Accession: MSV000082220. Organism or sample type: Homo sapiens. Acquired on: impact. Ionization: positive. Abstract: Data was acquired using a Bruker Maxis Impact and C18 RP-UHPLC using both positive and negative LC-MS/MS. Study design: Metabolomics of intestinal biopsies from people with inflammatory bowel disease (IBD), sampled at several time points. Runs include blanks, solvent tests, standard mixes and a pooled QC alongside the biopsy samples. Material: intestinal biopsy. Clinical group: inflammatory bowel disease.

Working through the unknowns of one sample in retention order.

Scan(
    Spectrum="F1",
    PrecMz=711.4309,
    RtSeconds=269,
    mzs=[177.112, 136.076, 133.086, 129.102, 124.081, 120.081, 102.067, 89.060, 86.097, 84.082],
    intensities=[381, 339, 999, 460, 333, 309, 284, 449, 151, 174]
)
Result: By mass alone: 136.076 C8H10NO+, 120.081 C8H10N+, 89.060 C4H9O2+, 86.097 C5H12N+. Possible markers: 136.076 (tyrosine immonium), 120.081 (phenylalanine immonium), 89.060 (polyethylene glycol unit).

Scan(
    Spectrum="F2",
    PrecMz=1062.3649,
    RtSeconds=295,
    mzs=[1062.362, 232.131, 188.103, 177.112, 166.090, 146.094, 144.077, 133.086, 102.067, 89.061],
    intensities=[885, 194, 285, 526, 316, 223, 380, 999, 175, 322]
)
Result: Unknown.

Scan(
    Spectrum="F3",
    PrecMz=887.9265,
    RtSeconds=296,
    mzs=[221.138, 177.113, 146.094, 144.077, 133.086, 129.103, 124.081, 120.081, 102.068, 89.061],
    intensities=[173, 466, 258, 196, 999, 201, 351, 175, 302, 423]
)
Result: By mass alone: 120.081 C8H10N+, 89.061 C4H9O2+. Possible markers: 120.081 (phenylalanine immonium), 89.061 (polyethylene glycol unit).

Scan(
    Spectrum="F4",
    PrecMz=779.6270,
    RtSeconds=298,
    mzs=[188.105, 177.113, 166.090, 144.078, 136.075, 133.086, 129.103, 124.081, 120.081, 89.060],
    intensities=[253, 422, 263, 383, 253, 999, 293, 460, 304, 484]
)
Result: By mass alone: 120.081 C8H10N+, 89.060 C4H9O2+. Possible markers: 120.081 (phenylalanine immonium), 89.060 (polyethylene glycol unit).

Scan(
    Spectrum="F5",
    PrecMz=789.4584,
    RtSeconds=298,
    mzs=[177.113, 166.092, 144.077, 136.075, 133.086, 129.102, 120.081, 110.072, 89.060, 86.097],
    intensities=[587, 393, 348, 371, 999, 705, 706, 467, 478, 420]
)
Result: By mass alone: 120.081 C8H10N+, 89.060 C4H9O2+, 86.097 C5H12N+. Possible markers: 120.081 (phenylalanine immonium), 89.060 (polyethylene glycol unit), 86.097 (leucine or isoleucine immonium).

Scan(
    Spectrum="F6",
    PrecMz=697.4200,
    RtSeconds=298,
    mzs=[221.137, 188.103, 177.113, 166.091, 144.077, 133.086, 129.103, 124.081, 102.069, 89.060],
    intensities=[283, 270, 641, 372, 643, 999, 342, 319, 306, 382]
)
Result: By mass alone: 89.060 C4H9O2+. Possible markers: 89.060 (polyethylene glycol unit).

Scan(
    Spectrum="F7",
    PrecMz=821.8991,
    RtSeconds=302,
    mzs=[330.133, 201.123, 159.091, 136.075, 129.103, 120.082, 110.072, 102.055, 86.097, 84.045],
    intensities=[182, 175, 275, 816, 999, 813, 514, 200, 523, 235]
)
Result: By mass alone: 120.082 C8H10N+, 102.055 C4H8NO2+. Possible markers: 120.082 (phenylalanine immonium).

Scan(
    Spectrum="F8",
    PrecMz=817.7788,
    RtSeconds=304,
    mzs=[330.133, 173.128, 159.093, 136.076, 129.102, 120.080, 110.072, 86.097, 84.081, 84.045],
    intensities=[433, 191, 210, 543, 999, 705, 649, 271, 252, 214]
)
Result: By mass alone: 136.076 C8H10NO+, 110.072 C5H8N3+, 84.081 C5H10N+. Possible markers: 136.076 (tyrosine immonium), 110.072 (histidine immonium), 84.081 (lysine or pipecolate immonium).

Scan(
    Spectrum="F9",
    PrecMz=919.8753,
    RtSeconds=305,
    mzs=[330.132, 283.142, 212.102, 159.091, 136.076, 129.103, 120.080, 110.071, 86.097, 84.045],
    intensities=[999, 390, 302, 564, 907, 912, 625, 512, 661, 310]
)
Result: By mass alone: 136.076 C8H10NO+, 86.097 C5H12N+. Possible markers: 136.076 (tyrosine immonium), 86.097 (leucine or isoleucine immonium).

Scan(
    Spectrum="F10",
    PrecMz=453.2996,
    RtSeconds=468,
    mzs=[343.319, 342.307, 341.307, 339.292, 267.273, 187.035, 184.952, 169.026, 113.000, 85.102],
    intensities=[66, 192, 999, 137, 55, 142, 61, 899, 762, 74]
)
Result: [M+H]+ of C22H45O7P; a weak lead is CCCCCCCCCCCCCCCCCC(=O)OCC(O)COP(=O)(O)OC or something close to it. (p = 0.66).
Possible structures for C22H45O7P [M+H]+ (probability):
  66% CCCCCCCCCCCCCCCCCC(=O)OCC(O)COP(=O)(O)OC
  3% CCCCCCCCCCCCCCCCCC(=O)OC(CO)COP(=O)(O)OC (in silico)
  31% other
Assigned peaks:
  341.307 C21H41O3+
  339.292 C21H39O3+
  169.026 C4H10O5P+
  113.000 CH6O4P+
  85.102 C6H13+

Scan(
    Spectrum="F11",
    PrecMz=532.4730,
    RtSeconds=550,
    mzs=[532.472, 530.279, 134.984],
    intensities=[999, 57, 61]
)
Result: Ion formula C32H63NNaO3+; adduct and structure open. This ion alone may not settle the call.

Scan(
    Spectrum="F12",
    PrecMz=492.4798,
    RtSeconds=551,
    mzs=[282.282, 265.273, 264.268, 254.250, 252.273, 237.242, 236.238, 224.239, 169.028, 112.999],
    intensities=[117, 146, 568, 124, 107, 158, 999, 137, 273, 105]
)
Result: Ion formula C32H62NO2+; adduct and structure open. A better scan would help confirm this.

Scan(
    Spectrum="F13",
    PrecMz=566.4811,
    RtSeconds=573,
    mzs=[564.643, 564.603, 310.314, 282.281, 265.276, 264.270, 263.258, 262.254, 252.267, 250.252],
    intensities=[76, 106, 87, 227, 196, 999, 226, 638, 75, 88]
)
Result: Formula candidates: C34H64NO5+, score 0.40.
